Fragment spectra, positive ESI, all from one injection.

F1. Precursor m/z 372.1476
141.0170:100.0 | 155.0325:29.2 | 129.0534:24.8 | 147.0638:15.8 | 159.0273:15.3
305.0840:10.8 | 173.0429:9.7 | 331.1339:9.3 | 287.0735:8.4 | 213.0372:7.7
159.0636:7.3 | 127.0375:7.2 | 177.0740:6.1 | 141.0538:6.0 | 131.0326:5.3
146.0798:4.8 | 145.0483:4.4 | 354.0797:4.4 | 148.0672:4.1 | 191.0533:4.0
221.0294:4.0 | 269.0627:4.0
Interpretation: Low-mass fragments fit 173.0429 C7H9O5+, 159.0636 C7H11O4+, 159.0273 C6H7O5+, 155.0325 C7H7O4+, 147.0638 C6H11O4+, 141.0538 C7H9O3+, 141.0170 C6H5O4+, 131.0326 C5H7O4+, 129.0534 C6H9O3+, 127.0375 C6H7O3+. RT = 69 s

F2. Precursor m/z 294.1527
262.1261:100.0 (C11H20NO6+) | 120.0798:74.0 (C8H10N+) | 294.1502:59.8 (C12H24NO7+ precursor) | 144.0642:49.7 (C6H10NO3+) | 244.1158:48.4 (C11H18NO5+)
147.0750:37.9 | 129.1012:31.4 | 130.0487:29.8 (C5H8NO3+) | 277.1525:21.5 | 126.0538:19.8 (C6H8NO2+)
276.1413:19.4 (C12H22NO6+) | 134.0589:16.3 (C8H8NO+) | 196.0948:16.3 (C10H14NO3+) | 196.0589:15.2 (C9H10NO4+) | 138.0537:13.8 (C7H8NO2+)
226.1051:13.6 (C11H16NO4+) | 166.0848:13.2 (C9H12NO2+) | 147.1114:12.5 | 184.0949:12.5 (C9H14NO3+) | 212.0900:11.9 (C10H14NO4+)
194.0791:11.8 (C10H12NO3+) | 277.1154:11.7
Interpretation: Likely formula C12H23NO7 ([M+H]+, ion C12H24NO7+). RT = 83 s

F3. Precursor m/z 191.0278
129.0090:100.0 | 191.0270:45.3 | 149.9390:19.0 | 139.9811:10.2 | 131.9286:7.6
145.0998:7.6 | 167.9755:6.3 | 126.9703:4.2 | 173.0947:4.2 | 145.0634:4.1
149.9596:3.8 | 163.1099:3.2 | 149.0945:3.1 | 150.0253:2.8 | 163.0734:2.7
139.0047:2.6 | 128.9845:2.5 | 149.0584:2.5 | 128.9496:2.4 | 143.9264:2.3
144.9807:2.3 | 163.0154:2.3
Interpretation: Likely calcium adduct ion: CaC5H13NO2S+. RT = 68 s

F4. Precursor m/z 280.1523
280.1507:100.0 (C15H22NO4+ precursor) | 150.0252:6.5 | 149.0219:6.3 (C8H5O3+) | 262.1396:3.8 | 262.1032:3.0
234.1465:2.7 (C14H20NO2+) | 234.1095:2.2 (C13H16NO3+) | 220.1313:2.0 (C13H18NO2+) | 182.1155:1.9 (C10H16NO2+) | 206.1156:1.8 (C12H16NO2+)
134.0946:1.7 (C9H12N+) | 178.0842:1.5 (C10H12NO2+) | 248.1095:1.4 | 262.1766:1.3 | 164.0685:1.2 (C9H10NO2+)
244.1302:1.2 (C15H18NO2+) | 263.0995:1.2 | 192.0997:1.1 (C11H14NO2+) | 194.1146:1.1 | 218.1148:1.1 (C13H16NO2+)
244.0936:1.0 | 120.0793:1.0 (C8H10N+)
Interpretation: Tentative composition C15H22NO4+. RT = 94 s

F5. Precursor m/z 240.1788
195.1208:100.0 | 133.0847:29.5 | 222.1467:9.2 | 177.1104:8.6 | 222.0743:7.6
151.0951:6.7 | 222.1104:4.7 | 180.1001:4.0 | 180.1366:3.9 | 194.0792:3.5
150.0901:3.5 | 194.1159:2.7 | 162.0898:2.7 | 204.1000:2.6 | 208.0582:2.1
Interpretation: Neutral losses: C2H7N to 195.1208. Low-mass fragments fit 151.0951 C6H15O4+. RT = 96 s

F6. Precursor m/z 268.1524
268.1513:100.0 (C14H22NO4+ precursor) | 250.1045:12.3 | 250.1407:5.3 (C14H20NO3+) | 224.1163:4.4 | 204.0998:3.9 (C12H14NO2+)
194.1158:3.7 (C11H16NO2+) | 222.1468:3.3 (C13H20NO2+) | 208.1309:3.1 (C12H18NO2+) | 176.1053:2.6 (C11H14NO+) | 250.0689:2.2
232.0947:2.1 | 222.1098:1.9 (C12H16NO3+) | 148.0332:1.8 | 148.0403:1.6 | 178.0844:1.6 (C10H12NO2+)
208.0945:1.5 (C11H14NO3+) | 162.0895:1.4 (C10H12NO+) | 204.0238:1.3 | 180.0997:1.3 (C10H14NO2+) | 148.0267:1.2
236.0531:1.2 | 216.9998:1.1
Interpretation: Ion formula C14H22NO4+; adduct and structure open. RT = 97 s

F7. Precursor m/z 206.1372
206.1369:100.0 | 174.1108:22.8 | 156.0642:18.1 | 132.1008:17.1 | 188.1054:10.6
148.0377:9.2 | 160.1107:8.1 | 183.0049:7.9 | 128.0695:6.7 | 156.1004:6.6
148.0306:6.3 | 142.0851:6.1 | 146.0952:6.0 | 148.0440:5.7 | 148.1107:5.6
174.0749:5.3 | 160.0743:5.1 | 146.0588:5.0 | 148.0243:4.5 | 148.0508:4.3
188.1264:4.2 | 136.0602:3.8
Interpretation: Likely formula C9H19NO4 ([M+H]+, ion C9H20NO4+). RT = 79 s

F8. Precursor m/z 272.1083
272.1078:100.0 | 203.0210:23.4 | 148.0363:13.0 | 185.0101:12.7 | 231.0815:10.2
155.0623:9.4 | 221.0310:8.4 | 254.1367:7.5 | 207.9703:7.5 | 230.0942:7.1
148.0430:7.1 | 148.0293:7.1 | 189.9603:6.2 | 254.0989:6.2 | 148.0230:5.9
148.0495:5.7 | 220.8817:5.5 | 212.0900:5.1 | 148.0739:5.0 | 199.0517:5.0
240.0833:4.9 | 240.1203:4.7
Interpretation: Unknown. RT = 80 s

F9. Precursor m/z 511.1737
511.1721:100.0 (C19H31N2O14+ precursor) | 493.1630:45.5 (C19H29N2O13+) | 287.1100:20.5 (C13H19O7+) | 261.0945:10.8 (C11H17O7+) | 217.0684:10.3 (C9H13O6+)
215.0636:10.1 (C8H11N2O5+) | 233.0740:9.5 (C8H13N2O6+) | 199.0583:8.5 (C9H11O5+) | 165.0119:7.2 (C3H5N2O6+) | 243.0839:6.4 (C11H15O6+)
475.1556:6.1 | 181.0479:6.0 (C9H9O4+) | 131.0327:5.6 (C5H7O4+) | 165.0894:5.2 (C10H13O2+) | 148.0387:4.8 (C8H6NO2+)
131.0843:4.8 (C10H11+) | 191.0273:4.7 (C5H7N2O6+) | 211.1057:4.6 (C10H15N2O3+) | 269.0990:4.1 (C13H17O6+) | 373.1604:3.7
148.0315:3.7 | 137.0582:3.7 (C8H9O2+)
Interpretation: Tentative composition C19H31N2O14+. This scan alone may not settle the call. RT = 87 s.
Ranked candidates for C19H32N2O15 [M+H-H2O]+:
- 30% alpha-Neup5Gc-(2->6)-GalpNAc, CC(=O)NC1C(O)OC(COC2(C(=O)O)CC(O)C(NC(=O)CO)C(C(O)C(O)CO)O2)C(O)C1O
- 70% something else

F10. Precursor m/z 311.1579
311.1561:100.0 (C15H23N2O5+ precursor) | 136.0745:68.6 (C8H10NO+) | 293.1107:31.5 | 165.0531:28.2 (C9H9O3+) | 153.1008:25.1 (C8H13N2O+)
182.0794:23.9 (C9H12NO3+) | 293.1584:13.0 | 294.0942:10.2 | 265.1158:9.8 (C13H17N2O4+) | 248.0899:8.3 (C13H14NO4+)
124.0746:8.1 (C7H10NO+) | 202.0844:7.6 (C12H12NO2+) | 206.1155:7.6 (C12H16NO2+) | 148.0347:6.7 | 293.1453:6.2
233.0896:6.1 (C12H13N2O3+) | 249.1208:5.8 (C13H17N2O3+) | 275.1009:5.7 | 232.1310:5.6 (C14H18NO2+) | 247.1055:5.5 (C13H15N2O3+)
147.0426:5.2 (C9H7O2+) | 123.0429:5.0 (C7H7O2+)
Interpretation: Tentative composition C15H23N2O5+. The call may need more than this one scan. RT = 99 s

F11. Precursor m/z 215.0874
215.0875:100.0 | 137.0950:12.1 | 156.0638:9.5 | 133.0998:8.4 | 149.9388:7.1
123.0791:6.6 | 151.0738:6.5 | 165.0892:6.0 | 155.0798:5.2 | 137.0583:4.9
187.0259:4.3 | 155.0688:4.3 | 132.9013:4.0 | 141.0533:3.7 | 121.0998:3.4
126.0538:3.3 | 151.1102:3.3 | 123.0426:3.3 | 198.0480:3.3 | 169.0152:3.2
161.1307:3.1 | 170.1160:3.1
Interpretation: Tentative composition C8H16NaO5+. The call may need more than this one scan. RT = 75 s

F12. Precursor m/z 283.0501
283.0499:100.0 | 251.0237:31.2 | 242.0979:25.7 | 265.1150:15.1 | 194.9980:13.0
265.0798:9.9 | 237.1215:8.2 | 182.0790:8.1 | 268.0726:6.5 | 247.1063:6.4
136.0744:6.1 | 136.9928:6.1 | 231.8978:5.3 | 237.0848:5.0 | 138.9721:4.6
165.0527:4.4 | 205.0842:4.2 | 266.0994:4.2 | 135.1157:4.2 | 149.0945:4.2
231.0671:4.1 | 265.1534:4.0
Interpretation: Neutral losses: CH4O to 251.0237, C6H10O4 to 136.9928. Low-mass fragments fit 136.0744 C8H10NO+. Commonly read as 136.0744 (tyrosine immonium), though other structures fit. RT = 80 s

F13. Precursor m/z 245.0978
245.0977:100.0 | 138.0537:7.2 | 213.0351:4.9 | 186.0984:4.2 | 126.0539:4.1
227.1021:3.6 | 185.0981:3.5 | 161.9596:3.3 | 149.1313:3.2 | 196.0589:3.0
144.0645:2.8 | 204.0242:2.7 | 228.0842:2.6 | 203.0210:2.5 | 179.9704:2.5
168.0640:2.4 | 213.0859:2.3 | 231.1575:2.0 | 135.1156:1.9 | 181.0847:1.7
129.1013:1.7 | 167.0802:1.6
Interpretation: Low-mass fragments fit 168.0640 C8H10NO3+, 167.0802 C8H11N2O2+, 138.0537 C7H8NO2+. RT = 62 s

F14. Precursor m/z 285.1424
285.1418:100.0 (C13H21N2O5+ precursor) | 270.1185:18.1 (C12H18N2O5+•) | 197.0902:16.4 (C9H13N2O3+) | 239.1004:14.0 (C11H15N2O4+) | 252.1081:11.7 (C12H16N2O4+•)
225.1212:9.6 (C11H17N2O3+ (piece *N=C1CC(O)(CO)CC(NC=CC)=C1OC)) | 224.1135:9.0 (C11H16N2O3+•) | 239.1367:7.4 (C12H19N2O3+) | 226.1291:4.3 (C11H18N2O3+•) | 253.1159:2.4 (C12H17N2O4+)
195.1109:2.0 (C10H15N2O2+) | 138.0537:1.1 (C7H8NO2+) | 249.1210:1.0 (C13H17N2O3+) | 178.0845:1.0 (C10H12NO2+) | 193.0953:0.9 (C10H13N2O2+)
267.1320:0.8 (C13H19N2O4+) | 207.1111:0.7 | 189.1005:0.7 | 138.0901:0.7 | 223.1057:0.7
209.1266:0.7 | 177.1007:0.6
Interpretation: Likely Palythene, CC=CNC1=C(OC)C(=NCC(=O)O)CC(O)(CO)C1 (C13H20N2O5, [M+H]+). Class: Carboxylic acids and derivatives. RT = 57 s.
Ranked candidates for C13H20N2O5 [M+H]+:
- 76% Palythene, CC=CNC1=C(OC)C(=NCC(=O)O)CC(O)(CO)C1
- 24% something else

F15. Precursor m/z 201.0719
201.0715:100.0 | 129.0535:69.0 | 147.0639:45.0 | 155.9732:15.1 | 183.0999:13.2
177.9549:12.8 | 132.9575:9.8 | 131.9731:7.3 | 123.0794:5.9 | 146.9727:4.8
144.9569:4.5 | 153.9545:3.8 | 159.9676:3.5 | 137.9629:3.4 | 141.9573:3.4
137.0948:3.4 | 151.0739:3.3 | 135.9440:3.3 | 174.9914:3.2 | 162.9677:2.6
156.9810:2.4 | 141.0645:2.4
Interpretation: Low-mass fragments fit 147.0639 C6H11O4+, 129.0535 C6H9O3+. RT = 62 s

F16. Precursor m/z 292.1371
292.1356:100.0 (C12H22NO7+ precursor) | 274.1259:22.9 (C12H20NO6+) | 148.0375:21.3 (C8H6NO2+) | 126.0537:15.0 (C6H8NO2+) | 148.0305:14.2
148.0442:14.2 | 148.0242:13.4 | 250.9695:10.8 | 130.0849:10.3 (C6H12NO2+) | 242.1003:10.1 (C11H16NO5+)
260.1104:9.8 (C11H18NO6+) | 206.9793:9.4 | 214.1056:9.1 (C10H16NO4+) | 148.0508:8.5 (C9H8O2+•) | 256.1157:8.4 (C12H18NO5+)
148.0173:8.0 | 274.1079:7.0 | 200.0902:6.8 (C9H14NO4+) | 148.0570:6.1 | 164.0690:5.9 (C9H10NO2+)
196.0951:5.9 (C10H14NO3+) | 182.0795:5.8 (C9H12NO3+)
Interpretation: Tentative composition C12H22NO7+. Another ion of the same compound would help confirm this. RT = 65 s

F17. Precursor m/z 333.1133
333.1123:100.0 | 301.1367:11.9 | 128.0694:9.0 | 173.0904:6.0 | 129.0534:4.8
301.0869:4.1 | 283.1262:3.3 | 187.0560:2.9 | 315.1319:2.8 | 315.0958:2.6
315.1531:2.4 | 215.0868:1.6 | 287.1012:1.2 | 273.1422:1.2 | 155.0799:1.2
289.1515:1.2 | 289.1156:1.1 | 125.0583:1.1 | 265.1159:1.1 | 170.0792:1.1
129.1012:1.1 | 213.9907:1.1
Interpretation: Neutral losses: CH4O to 301.0869, C6H10O4 to 187.0560. Low-mass fragments fit 173.0904 C7H13N2O3+, 170.0792 C8H12NO3+, 155.0799 C7H11N2O2+, 129.1012 C6H13N2O+, 129.0534 C6H9O3+, 128.0694 C6H10NO2+, 125.0583 C7H9O2+. RT = 86 s

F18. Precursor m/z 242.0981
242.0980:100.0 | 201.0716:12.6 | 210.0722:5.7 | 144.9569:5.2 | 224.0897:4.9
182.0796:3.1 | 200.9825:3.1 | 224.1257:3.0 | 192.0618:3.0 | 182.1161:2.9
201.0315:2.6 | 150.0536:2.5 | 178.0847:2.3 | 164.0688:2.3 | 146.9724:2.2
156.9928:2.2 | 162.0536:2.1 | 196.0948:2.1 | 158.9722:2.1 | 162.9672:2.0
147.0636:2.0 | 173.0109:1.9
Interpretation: Tentative composition C9H17NNaO5+. RT = 70 s

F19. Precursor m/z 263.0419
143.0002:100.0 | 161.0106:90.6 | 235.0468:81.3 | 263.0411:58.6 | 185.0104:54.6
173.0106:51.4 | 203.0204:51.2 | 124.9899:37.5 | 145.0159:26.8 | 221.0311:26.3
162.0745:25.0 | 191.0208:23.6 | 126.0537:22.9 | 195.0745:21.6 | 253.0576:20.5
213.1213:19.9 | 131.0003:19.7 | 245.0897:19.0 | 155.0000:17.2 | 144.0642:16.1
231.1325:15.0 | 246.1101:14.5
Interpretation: Neutral losses: CO to 235.0468, C2H2O to 221.0311, C2H4O2 to 203.0204, C5H8O4 to 131.0003. Low-mass fragments fit 162.0745 C6H12NO4+, 144.0642 C6H10NO3+, 126.0537 C6H8NO2+. RT = 61 s

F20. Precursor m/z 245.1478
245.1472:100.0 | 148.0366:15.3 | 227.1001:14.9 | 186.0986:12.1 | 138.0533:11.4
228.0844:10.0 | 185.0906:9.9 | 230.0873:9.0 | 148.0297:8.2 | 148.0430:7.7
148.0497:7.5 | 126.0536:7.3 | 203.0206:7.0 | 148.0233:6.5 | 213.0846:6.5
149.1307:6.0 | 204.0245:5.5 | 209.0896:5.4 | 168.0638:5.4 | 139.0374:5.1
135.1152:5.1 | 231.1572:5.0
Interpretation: Low-mass fragments fit 149.1307 C11H17+, 135.1152 C10H15+, 126.0536 C6H8NO2+. RT = 60 s

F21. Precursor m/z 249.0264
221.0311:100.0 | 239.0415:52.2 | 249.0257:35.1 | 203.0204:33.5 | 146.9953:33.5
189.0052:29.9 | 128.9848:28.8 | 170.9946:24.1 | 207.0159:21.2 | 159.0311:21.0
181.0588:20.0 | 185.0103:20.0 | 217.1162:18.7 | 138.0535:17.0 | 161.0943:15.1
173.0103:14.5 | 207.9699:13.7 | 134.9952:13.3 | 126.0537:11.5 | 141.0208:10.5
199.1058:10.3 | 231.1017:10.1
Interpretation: Neutral losses: CO to 221.0311, C2H2O to 207.0159, CH2O2 to 203.0204, C2H4O2 to 189.0052. Low-mass fragments fit 138.0535 C7H8NO2+, 126.0537 C6H8NO2+. RT = 58 s

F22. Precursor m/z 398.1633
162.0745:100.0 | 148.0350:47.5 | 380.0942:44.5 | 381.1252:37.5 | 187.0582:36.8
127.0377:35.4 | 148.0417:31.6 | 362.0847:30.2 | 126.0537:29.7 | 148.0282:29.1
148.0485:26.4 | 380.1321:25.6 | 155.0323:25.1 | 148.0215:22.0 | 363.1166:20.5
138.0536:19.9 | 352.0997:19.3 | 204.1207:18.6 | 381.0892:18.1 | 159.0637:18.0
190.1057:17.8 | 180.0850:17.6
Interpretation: Low-mass fragments fit 162.0745 C6H12NO4+, 159.0637 C7H11O4+, 155.0323 C7H7O4+, 138.0536 C7H8NO2+, 127.0377 C6H7O3+, 126.0537 C6H8NO2+. RT = 86 s

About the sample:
Acquired on: Orbitrap Fusion
Preparation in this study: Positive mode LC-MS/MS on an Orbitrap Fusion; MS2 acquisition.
This injection: method: positive mode, MS2, Orbitrap Fusion
Data set: DOM Interlab-LCMS 2021 - lab20
Accession: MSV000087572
